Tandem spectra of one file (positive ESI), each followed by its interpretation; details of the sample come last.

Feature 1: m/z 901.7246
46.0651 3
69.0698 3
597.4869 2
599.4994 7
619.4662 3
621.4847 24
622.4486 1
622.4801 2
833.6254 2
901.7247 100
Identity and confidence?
Tentative composition C59H97O6+. Eluted at 1059 s.
Peak formulas, by exact mass: 69.0698: C5H9+; 597.4869: C39H65O4+; 599.4994: C39H67O4+; 619.4662: C41H63O4+; 621.4847: C41H65O4+; 901.7247: C59H97O6+ (precursor)

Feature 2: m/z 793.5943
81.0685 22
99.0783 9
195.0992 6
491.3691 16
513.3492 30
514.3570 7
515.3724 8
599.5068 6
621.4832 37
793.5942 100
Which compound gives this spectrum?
Tentative composition C48H82NaO7+. This scan alone may not settle the call. Eluted at 1061 s.

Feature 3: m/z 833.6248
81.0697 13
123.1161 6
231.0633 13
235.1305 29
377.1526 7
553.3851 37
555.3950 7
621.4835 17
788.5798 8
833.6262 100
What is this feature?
Tentative composition C51H86NaO7+. This scan alone may not settle the call. Estimated probability 0.71. Eluted at 1062 s.
Ranked candidates for C51H86O7 [M+Na]+: CCC=CCC1C(O)CCC1CC(=O)OCC(COC(=O)CCCCCCCC=CCC=CCCCCC)OC(=O)CCCCCCCC=CCC=CCCCCC: 0.16; CCC=CCC1C(O)CCC1CC(=O)OC(COC(=O)CCCCCCCC=CCC=CCCCCC)COC(=O)CCCCCCCC=CCC=CCCCCC: 0.06; not listed: 0.78
Peak formulas, by exact mass: 81.0697: C6H9+; 123.1161: C9H15+; 833.6262: C51H86NaO7+ (precursor)

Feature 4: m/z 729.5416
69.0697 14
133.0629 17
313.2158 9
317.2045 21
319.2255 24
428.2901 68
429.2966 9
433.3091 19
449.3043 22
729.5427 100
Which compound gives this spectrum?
Low-mass fragments fit 69.0697 C5H9+. Eluted at 1067 s.

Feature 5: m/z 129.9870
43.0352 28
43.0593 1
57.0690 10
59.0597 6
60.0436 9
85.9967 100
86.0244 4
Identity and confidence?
Neutral losses: CO2 to 85.9967. Eluted at 1068 s.

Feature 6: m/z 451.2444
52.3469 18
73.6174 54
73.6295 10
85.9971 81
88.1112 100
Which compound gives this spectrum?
Tentative composition C26H36NaO5+. This scan alone may not settle the call. Some main peaks are unassigned, so the spectrum may be mixed. Eluted at 1070 s.

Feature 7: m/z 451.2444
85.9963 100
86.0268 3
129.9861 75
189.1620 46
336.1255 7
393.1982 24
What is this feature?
Tentative composition C26H36NaO5+. This scan alone may not settle the call. Estimated probability 0.69. Eluted at 1071 s.
Ranked candidates for C26H36O5 [M+Na]+: Dicirenone, CC(C)OC(=O)C1CC2=CC(=O)CCC2(C)C2CCC3(C)C(CCC34CCC(=O)O4)C12: 0.13; not listed: 0.87

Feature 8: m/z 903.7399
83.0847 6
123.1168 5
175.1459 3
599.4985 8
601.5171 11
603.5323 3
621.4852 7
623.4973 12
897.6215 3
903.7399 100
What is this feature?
Tentative composition C59H99O6+. Estimated probability 0.58. Eluted at 1076 s.
Peak formulas, by exact mass: 83.0847: C6H11+; 123.1168: C9H15+; 599.4985: C39H67O4+; 601.5171: C39H69O4+; 603.5323: C39H71O4+; 621.4852: C41H65O4+; 623.4973: C41H67O4+; 903.7399: C59H99O6+ (precursor)

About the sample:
Organism or sample type: Aspergillus section Flavi
MS platform: Agilent Quadrupole Time-of-Flight LC/MS
Preparation in this study: Three-point inoculation on CYA, 7 days at 25 C in the dark; plugs extracted with isopropanol:ethyl acetate (1:3) with 1% formic acid, sonicated, dried, redissolved in methanol; Agilent QTOF LC-MS/MS, positive ESI.
Medium: Czapek yeast agar (CYA)
Extract: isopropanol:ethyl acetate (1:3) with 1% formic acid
Material: agar culture plugs
Time: 7 days
Project: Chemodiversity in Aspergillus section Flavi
